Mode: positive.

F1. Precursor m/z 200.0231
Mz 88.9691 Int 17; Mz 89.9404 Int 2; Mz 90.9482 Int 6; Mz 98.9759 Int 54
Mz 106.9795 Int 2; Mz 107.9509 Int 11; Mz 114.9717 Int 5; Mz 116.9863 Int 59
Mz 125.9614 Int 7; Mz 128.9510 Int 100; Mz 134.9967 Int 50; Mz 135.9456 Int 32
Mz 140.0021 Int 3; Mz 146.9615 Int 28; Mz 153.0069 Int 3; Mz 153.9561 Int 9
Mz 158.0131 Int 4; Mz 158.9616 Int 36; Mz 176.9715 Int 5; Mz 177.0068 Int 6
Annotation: Likely inorganic or metal-containing ion. (p = 0.80). Elutes at 18 s.

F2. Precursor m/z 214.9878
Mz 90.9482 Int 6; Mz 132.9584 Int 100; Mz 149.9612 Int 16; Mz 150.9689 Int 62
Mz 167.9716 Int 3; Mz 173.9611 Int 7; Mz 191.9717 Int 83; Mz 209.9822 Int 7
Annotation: Likely inorganic or metal-containing ion. (p = 0.80). Elutes at 18 s.

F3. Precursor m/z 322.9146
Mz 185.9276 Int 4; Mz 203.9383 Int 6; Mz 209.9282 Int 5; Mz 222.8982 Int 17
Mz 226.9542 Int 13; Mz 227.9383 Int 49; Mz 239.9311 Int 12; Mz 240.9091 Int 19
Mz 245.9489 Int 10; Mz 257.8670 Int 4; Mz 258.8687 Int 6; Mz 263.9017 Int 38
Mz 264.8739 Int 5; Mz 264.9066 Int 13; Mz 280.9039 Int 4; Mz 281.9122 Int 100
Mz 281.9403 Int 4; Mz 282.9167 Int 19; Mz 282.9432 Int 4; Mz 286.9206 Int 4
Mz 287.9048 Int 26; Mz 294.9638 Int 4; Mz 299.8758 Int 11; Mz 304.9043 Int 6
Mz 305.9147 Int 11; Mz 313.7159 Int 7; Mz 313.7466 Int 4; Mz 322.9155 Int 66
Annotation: Likely inorganic or metal-containing ion. (p = 0.80). Elutes at 20 s.

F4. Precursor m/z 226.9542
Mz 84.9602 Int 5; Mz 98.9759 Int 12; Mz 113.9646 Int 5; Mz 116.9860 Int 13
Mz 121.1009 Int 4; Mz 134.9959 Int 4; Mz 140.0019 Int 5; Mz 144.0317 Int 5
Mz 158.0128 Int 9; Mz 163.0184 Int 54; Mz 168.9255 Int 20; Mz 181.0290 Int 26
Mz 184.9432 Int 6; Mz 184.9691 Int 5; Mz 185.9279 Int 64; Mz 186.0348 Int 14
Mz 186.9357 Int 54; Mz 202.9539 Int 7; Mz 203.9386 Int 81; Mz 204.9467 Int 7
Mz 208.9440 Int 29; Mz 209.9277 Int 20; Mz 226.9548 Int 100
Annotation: Likely inorganic or metal-containing ion. (p = 0.80). Elutes at 21 s.

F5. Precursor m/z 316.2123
Mz 81.0706 Int 5 [C6H9+]; Mz 84.0814 Int 4 [C5H10N+]; Mz 85.0654 Int 2; Mz 102.0919 Int 72 [C5H12NO+]
Mz 115.0395 Int 4 [C5H7O3+]; Mz 123.1171 Int 18 [C9H15+ (C7H15NO5 lost)]; Mz 128.1074 Int 2; Mz 159.0653 Int 9 [C7H11O4+ (C9H19NO lost)]
Mz 176.0919 Int 9 [C7H14NO4+ (C9H16O lost)]; Mz 184.1700 Int 2; Mz 216.1233 Int 40 [C10H18NO4+ (C6H12O lost)]; Mz 316.2122 Int 100 [precursor]
Annotation: Tentatively COC(=O)CCC(=O)OCCN1C(C)(C)CC(O)CC1(C)C or a related isomer (C16H29NO5, [M+H]+). Class: Fatty Acyls. (p = 0.52). Elutes at 26 s.
Candidates for C16H29NO5 [M+H]+, with the chance of each: COC(=O)CCC(=O)OCCN1C(C)(C)CC(O)CC1(C)C, p=37%; C=C(CC(=O)OC)OOCCN1C(C)(C)CC(O)CC1(C)C, p=7%; COC(=O)CCC(=O)OCCN1C(C)(C)CCC(O)C1(C)C, p=5%; not listed, p=51%

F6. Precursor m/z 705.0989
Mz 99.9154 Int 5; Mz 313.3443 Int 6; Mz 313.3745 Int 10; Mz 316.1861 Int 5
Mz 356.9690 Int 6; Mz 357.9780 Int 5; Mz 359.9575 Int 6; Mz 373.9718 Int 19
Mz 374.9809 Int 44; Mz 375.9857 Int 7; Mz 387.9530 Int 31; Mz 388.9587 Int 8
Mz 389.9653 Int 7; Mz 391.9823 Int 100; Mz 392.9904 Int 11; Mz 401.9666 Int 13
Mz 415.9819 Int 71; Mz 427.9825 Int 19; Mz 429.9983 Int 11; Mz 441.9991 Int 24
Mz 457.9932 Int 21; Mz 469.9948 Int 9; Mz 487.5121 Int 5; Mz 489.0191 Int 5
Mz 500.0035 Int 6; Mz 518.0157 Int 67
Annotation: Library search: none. Ranked ion formulas (unconfirmed): C17H30N4O24P+, score 0.12. Elutes at 224 s.

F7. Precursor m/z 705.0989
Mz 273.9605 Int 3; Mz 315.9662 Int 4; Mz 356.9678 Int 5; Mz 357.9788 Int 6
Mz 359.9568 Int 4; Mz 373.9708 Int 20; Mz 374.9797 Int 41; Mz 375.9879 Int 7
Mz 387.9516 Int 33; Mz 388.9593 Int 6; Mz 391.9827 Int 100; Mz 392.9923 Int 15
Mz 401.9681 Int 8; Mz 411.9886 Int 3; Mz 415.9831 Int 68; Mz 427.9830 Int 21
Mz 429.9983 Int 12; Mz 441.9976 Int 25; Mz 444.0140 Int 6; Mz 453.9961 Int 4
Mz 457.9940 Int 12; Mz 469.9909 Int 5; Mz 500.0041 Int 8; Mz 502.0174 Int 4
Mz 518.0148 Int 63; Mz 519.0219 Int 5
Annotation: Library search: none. Ranked ion formulas (unconfirmed): C17H30N4O24P+, score 0.18. Elutes at 229 s.

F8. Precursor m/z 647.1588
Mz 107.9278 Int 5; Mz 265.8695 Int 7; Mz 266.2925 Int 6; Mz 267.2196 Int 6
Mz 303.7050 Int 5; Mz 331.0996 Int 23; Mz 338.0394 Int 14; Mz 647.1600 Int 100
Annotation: [M+Na]+ of C28H32O16; probably isorhamnetin-3-O-rutinoside, COc1cc(-c2oc3cc(O)cc(O)c3c(=O)c2OC2OC(COC3OC(C)C(O)C(O)C3O)C(O)C(O)C2O)ccc1O or a near isomer. (p = 0.72). Elutes at 246 s.
Candidates for C28H32O16 [M+Na]+, with the chance of each: COc1cc(-c2oc3cc(O)cc(O)c3c(=O)c2OCC2OC(OC3OC(C)C(O)C(O)C3O)C(O)C(O)C2O)ccc1O, p=22%; Isorhamnetin 3-O-neohesperidoside, COc1cc(-c2oc3cc(O)cc(O)c3c(=O)c2OC2OC(CO)C(O)C(O)C2OC2OC(C)C(O)C(O)C2O)ccc1O, p=17%; isorhamnetin-3-O-rutinoside, COc1cc(-c2oc3cc(O)cc(O)c3c(=O)c2OC2OC(COC3OC(C)C(O)C(O)C3O)C(O)C(O)C2O)ccc1O, p=13%; COc1cc(-c2oc3cc(OC4OC(COC5OC(C)C(O)C(O)C5O)C(O)C(O)C4O)cc(O)c3c(=O)c2O)ccc1O, p=6%; Tamarixetin 3-robinobioside, COc1ccc(-c2oc3cc(O)cc(O)c3c(=O)c2OC2OC(COC3OC(C)C(O)C(O)C3O)C(O)C(O)C2O)cc1O, p=3%; not listed, p=39%

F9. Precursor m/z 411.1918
Mz 89.1079 Int 2; Mz 117.0340 Int 3; Mz 145.0286 Int 26 [C9H5O2+]; Mz 147.0443 Int 37 [C9H7O2+ coumaroyl acylium]
Mz 177.0548 Int 100 [C10H9O3+ feruloyl acylium]; Mz 218.1179 Int 9 [C13H16NO2+ (C10H11NO3 lost)]; Mz 235.1443 Int 33 [C13H19N2O2+ (C10H8O3 lost)]; Mz 248.1277 Int 2
Mz 261.1237 Int 3; Mz 265.1547 Int 30 [C14H21N2O3+ (C9H6O2 lost)]; Mz 313.3512 Int 3; Mz 411.1925 Int 6 [precursor]
Annotation: Likely COc1cc(C=CC(=O)NCCCCNC(=O)C=Cc2ccc(O)cc2)ccc1O (C23H26N2O5, [M+H]+). (p = 0.73). Elutes at 282 s.
Candidates for C23H26N2O5 [M+H]+, with the chance of each: COc1cc(C=CC(=O)NCCCCNC(=O)C=Cc2ccc(O)cc2)ccc1O, p=73%; Coumaroyl feruloylputrescine, COc1cc(C=CC(=O)N(CCCCN)C(=O)C=Cc2ccc(O)cc2)ccc1O, p=4%; not listed, p=23%

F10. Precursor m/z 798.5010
Mz 81.0705 Int 20 [C6H9+]; Mz 85.0292 Int 45 [C4H5O2+]; Mz 91.0398 Int 31 [C3H7O3+]; Mz 95.0861 Int 41 [C7H11+]
Mz 97.0292 Int 35 [C5H5O2+]; Mz 109.1018 Int 35 [C8H13+]; Mz 121.1015 Int 16 [C9H13+]; Mz 123.1171 Int 18 [C9H15+]
Mz 127.0393 Int 29 [C6H7O3+]; Mz 137.1328 Int 16 [C10H17+]; Mz 141.0184 Int 100 [C6H5O4+]; Mz 145.0497 Int 42 [C6H9O4+]
Mz 149.1328 Int 26 [C11H17+]; Mz 159.0291 Int 17 [C6H7O5+]; Mz 161.1327 Int 16 [C12H17+]; Mz 163.0605 Int 55 [C6H11O5+]
Mz 175.1485 Int 14 [C13H19+]; Mz 177.1644 Int 38 [C13H21+]; Mz 189.1642 Int 19 [C14H21+]; Mz 191.1797 Int 29 [C14H23+]
Mz 203.1803 Int 26 [C15H23+]; Mz 205.1953 Int 27 [C15H25+]; Mz 215.1802 Int 17 [C16H23+]; Mz 217.1952 Int 22 [C16H25+]
Mz 229.1954 Int 20 [C17H25+]; Mz 313.2441 Int 15; Mz 407.3664 Int 45; Mz 425.3785 Int 81 [C30H49O+]
Annotation: Tentatively CC1(C)CCC2(C)C(O)CC3(C)C(=CCC4C5(C)CCC(OC6OC(C(=O)O)C(O)C(O)C6OC6OC(CO)C(O)C(O)C6O)C(C)(C)C5CCC43C)C2C1 or a related isomer (C42H68O13, [M+NH4]+). (p = 0.53). Elutes at 373 s.
Candidates for C42H68O13 [M+NH4]+, with the chance of each: Azukisaponin I, CC1(C)CC(O)C2(C)CCC3(C)C(=CCC4C5(C)CCC(OC6OC(C(=O)O)C(O)C(O)C6OC6OC(CO)C(O)C(O)C6O)C(C)(C)C5CCC43C)C2C1, p=20%; CC1(C)CCC2(C)C(O)CC3(C)C(=CCC4C5(C)CCC(OC6OC(C(=O)O)C(O)C(O)C6OC6OC(CO)C(O)C(O)C6O)C(C)(C)C5CCC43C)C2C1, p=5%; CC1(C)CCC2(CO)CCC3(C)C(=CCC4C5(C)CCC(OC6OC(C(=O)O)C(O)C(OC7OC(CO)C(O)C(O)C7O)C6O)C(C)(C)C5CCC43C)C2C1 (in silico), p=3%; not listed, p=72%

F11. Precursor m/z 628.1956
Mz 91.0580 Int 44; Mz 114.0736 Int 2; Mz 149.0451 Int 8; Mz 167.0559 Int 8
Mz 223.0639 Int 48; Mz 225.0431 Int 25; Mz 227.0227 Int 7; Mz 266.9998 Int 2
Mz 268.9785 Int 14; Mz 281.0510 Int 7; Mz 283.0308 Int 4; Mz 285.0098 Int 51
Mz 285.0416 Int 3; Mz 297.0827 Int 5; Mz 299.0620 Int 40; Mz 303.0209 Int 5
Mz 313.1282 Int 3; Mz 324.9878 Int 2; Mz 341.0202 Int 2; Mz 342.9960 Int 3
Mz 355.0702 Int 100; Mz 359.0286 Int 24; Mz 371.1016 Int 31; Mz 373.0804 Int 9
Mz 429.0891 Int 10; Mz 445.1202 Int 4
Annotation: Likely siloxane background ion. (p = 0.95). Elutes at 519 s.

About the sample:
Species named by the depositors: Psychotria insularum
Acquired on: Q Exactive
Preparation in this study: Samples incubated with metal mix (500 uM or 1 mM iron) and analysed by LC-MS/MS on a Q Exactive.
Dose: 1 mM
Treatment: metal mix with iron, 1 mM
Material: purified rutin
Study: 10142020 Fe binding compounds
